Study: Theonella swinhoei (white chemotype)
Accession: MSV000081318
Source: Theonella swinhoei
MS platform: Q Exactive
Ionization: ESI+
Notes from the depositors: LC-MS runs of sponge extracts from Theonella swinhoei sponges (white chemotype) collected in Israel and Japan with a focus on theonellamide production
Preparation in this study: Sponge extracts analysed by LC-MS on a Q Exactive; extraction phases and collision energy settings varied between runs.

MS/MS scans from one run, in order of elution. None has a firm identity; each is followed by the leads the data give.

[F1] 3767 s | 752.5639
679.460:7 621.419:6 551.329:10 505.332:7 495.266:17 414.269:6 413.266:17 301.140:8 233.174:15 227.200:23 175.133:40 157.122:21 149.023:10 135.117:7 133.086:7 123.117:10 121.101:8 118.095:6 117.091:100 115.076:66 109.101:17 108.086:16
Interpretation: By mass alone: 135.117 C10H15+, 133.086 C6H13O3+, 123.117 C9H15+, 121.101 C9H13+, 117.091 C6H13O2+, 115.076 C6H11O2+, 109.101 C8H13+.

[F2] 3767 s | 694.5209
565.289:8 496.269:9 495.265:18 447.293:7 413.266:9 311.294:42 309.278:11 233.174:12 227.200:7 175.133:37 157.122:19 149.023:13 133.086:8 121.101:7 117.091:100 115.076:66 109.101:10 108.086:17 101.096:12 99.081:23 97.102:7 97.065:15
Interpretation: By mass alone: 121.101 C9H13+, 117.091 C6H13O2+, 115.076 C6H11O2+, 109.101 C8H13+, 101.096 C6H13O+, 99.081 C6H11O+, 97.102 C7H13+, 97.065 C6H9O+.

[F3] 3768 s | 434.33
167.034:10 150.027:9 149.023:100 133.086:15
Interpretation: Unassigned.

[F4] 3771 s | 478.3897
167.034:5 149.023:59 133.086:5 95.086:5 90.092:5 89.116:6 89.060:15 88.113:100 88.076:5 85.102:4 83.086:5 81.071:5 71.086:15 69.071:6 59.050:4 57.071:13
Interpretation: By mass alone: 89.060 C4H9O2+, 88.113 C5H14N+, 88.076 C4H10NO+, 83.086 C6H11+, 71.086 C5H11+, 69.071 C5H9+, 57.071 C4H9+. Possible markers: 89.060 (polyethylene glycol unit).

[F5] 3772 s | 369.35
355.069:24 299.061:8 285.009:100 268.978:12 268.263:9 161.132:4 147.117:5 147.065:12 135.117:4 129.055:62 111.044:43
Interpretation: Likely siloxane background ion.

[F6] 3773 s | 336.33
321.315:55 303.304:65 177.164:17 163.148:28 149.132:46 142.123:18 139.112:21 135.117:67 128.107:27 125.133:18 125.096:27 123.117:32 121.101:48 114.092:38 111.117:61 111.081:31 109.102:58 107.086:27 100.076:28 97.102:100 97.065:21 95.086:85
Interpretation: By mass alone: 135.117 C10H15+, 125.133 C9H17+, 125.096 C8H13O+, 123.117 C9H15+, 121.101 C9H13+, 114.092 C6H12NO+, 111.117 C8H15+, 111.081 C7H11O+, 109.102 C8H13+, 107.086 C8H11+, 100.076 C5H10NO+, 97.102 C7H13+, 97.065 C6H9O+, 95.086 C7H11+.

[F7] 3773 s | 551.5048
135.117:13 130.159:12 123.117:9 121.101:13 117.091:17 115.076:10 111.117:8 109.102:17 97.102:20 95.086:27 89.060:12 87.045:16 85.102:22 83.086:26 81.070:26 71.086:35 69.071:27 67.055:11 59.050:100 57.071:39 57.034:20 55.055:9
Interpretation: By mass alone: 135.117 C10H15+, 130.159 C8H20N+, 123.117 C9H15+, 121.101 C9H13+, 117.091 C6H13O2+, 115.076 C6H11O2+, 111.117 C8H15+, 109.102 C8H13+, 97.102 C7H13+, 95.086 C7H11+, 89.060 C4H9O2+, 87.045 C4H7O2+, 85.102 C6H13+, 83.086 C6H11+, 81.070 C6H9+, 71.086 C5H11+, 69.071 C5H9+, 67.055 C5H7+, 59.050 C3H7O+, 57.071 C4H9+, 57.034 C3H5O+, 55.055 C4H7+.

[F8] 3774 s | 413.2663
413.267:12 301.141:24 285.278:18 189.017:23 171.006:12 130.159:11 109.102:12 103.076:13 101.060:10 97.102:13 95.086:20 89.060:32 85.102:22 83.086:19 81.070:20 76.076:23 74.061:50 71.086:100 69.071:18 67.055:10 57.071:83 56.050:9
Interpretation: By mass alone: 130.159 C8H20N+, 109.102 C8H13+, 103.076 C5H11O2+, 101.060 C5H9O2+, 97.102 C7H13+, 95.086 C7H11+, 89.060 C4H9O2+, 85.102 C6H13+, 83.086 C6H11+, 81.070 C6H9+, 76.076 C3H10NO+, 74.061 C3H8NO+, 71.086 C5H11+, 69.071 C5H9+, 67.055 C5H7+, 56.050 C3H6N+. Possible markers: 89.060 (polyethylene glycol unit).

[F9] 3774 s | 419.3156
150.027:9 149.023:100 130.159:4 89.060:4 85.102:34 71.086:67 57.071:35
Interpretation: By mass alone: 85.102 C6H13+, 71.086 C5H11+, 57.071 C4H9+.

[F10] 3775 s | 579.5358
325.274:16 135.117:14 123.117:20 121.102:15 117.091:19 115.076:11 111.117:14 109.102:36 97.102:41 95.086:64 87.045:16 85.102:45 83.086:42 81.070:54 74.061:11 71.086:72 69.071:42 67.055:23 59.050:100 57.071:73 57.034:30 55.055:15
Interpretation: By mass alone: 135.117 C10H15+, 123.117 C9H15+, 121.102 C9H13+, 117.091 C6H13O2+, 115.076 C6H11O2+, 111.117 C8H15+, 109.102 C8H13+, 97.102 C7H13+, 95.086 C7H11+, 87.045 C4H7O2+, 85.102 C6H13+, 83.086 C6H11+, 81.070 C6H9+, 74.061 C3H8NO+, 71.086 C5H11+, 69.071 C5H9+, 67.055 C5H7+, 59.050 C3H7O+, 57.071 C4H9+.

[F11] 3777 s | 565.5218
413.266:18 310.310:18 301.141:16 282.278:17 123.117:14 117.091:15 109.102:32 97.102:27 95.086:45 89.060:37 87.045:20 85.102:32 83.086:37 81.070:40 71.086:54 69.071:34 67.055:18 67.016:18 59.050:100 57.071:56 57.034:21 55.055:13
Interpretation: By mass alone: 123.117 C9H15+, 117.091 C6H13O2+, 109.102 C8H13+, 97.102 C7H13+, 95.086 C7H11+, 89.060 C4H9O2+, 87.045 C4H7O2+, 85.102 C6H13+, 83.086 C6H11+, 81.070 C6H9+, 71.086 C5H11+, 69.071 C5H9+, 67.055 C5H7+, 59.050 C3H7O+, 57.071 C4H9+, 57.034 C3H5O+. Possible markers: 89.060 (polyethylene glycol unit).

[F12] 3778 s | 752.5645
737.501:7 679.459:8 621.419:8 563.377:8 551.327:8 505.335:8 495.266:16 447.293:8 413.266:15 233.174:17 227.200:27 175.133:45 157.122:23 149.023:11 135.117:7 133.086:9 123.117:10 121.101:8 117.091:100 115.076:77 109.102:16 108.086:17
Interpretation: By mass alone: 135.117 C10H15+, 123.117 C9H15+, 121.101 C9H13+, 117.091 C6H13O2+, 115.076 C6H11O2+, 109.102 C8H13+.

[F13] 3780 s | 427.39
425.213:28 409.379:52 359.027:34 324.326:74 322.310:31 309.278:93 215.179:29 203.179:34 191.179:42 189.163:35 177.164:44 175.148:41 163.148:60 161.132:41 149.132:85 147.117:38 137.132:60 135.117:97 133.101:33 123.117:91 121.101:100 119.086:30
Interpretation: By mass alone: 147.117 C11H15+, 137.132 C10H17+, 135.117 C10H15+, 133.101 C10H13+, 123.117 C9H15+, 121.101 C9H13+, 119.086 C9H11+.

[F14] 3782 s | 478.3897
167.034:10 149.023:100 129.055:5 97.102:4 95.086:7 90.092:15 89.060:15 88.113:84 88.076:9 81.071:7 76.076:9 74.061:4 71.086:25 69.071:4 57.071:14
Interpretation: By mass alone: 95.086 C7H11+, 90.092 C4H12NO+, 89.060 C4H9O2+, 88.113 C5H14N+, 88.076 C4H10NO+, 81.071 C6H9+, 76.076 C3H10NO+, 71.086 C5H11+, 57.071 C4H9+.

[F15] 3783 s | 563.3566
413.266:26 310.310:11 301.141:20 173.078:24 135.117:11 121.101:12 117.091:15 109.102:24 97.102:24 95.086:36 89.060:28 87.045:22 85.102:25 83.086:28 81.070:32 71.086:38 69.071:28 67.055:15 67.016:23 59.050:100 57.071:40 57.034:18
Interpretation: By mass alone: 135.117 C10H15+, 121.101 C9H13+, 117.091 C6H13O2+, 109.102 C8H13+, 97.102 C7H13+, 95.086 C7H11+, 89.060 C4H9O2+, 87.045 C4H7O2+, 85.102 C6H13+, 83.086 C6H11+, 81.070 C6H9+, 71.086 C5H11+, 69.071 C5H9+, 67.055 C5H7+, 59.050 C3H7O+, 57.071 C4H9+, 57.034 C3H5O+. Possible markers: 89.060 (polyethylene glycol unit).

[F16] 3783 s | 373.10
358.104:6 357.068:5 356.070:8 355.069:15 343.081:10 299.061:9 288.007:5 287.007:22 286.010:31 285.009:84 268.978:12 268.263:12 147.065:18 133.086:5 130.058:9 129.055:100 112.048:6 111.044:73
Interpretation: Likely magnesium adduct ion: MgC18H18N2O4Na+.

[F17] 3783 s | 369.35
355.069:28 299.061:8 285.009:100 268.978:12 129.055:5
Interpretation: Likely siloxane background ion.

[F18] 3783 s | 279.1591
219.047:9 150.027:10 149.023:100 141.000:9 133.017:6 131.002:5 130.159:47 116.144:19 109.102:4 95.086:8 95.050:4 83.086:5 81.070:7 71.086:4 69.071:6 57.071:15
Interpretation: By mass alone: 130.159 C8H20N+, 116.144 C7H18N+, 95.086 C7H11+, 83.086 C6H11+, 81.070 C6H9+, 69.071 C5H9+, 57.071 C4H9+.

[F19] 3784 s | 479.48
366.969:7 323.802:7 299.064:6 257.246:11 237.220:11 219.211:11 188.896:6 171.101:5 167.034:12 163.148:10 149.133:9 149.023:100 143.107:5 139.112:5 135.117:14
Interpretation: By mass alone: 149.133 C11H17+, 139.112 C9H15O+, 135.117 C10H15+.

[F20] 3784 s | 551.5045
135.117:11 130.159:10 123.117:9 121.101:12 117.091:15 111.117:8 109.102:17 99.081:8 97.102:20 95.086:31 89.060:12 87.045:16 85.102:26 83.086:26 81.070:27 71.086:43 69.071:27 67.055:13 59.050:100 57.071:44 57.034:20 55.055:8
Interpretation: By mass alone: 135.117 C10H15+, 130.159 C8H20N+, 123.117 C9H15+, 121.101 C9H13+, 117.091 C6H13O2+, 111.117 C8H15+, 109.102 C8H13+, 99.081 C6H11O+, 97.102 C7H13+, 95.086 C7H11+, 89.060 C4H9O2+, 87.045 C4H7O2+, 85.102 C6H13+, 83.086 C6H11+, 81.070 C6H9+, 71.086 C5H11+, 69.071 C5H9+, 67.055 C5H7+, 59.050 C3H7O+, 57.071 C4H9+, 57.034 C3H5O+.

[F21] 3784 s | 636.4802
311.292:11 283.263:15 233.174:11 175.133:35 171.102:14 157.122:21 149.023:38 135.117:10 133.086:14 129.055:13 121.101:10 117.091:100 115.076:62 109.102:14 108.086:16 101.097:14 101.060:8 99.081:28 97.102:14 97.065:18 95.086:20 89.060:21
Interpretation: By mass alone: 135.117 C10H15+, 121.101 C9H13+, 117.091 C6H13O2+, 115.076 C6H11O2+, 109.102 C8H13+, 101.097 C6H13O+, 101.060 C5H9O2+, 99.081 C6H11O+, 97.102 C7H13+, 97.065 C6H9O+, 95.086 C7H11+, 89.060 C4H9O2+. Possible markers: 89.060 (polyethylene glycol unit).

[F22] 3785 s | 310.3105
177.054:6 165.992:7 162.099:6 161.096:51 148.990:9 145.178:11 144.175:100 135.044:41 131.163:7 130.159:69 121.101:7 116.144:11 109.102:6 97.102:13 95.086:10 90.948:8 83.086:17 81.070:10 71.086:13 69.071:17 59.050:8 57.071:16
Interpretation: By mass alone: 144.175 C9H22N+, 130.159 C8H20N+, 116.144 C7H18N+, 109.102 C8H13+, 97.102 C7H13+, 95.086 C7H11+, 83.086 C6H11+, 81.070 C6H9+, 71.086 C5H11+, 69.071 C5H9+, 59.050 C3H7O+, 57.071 C4H9+.
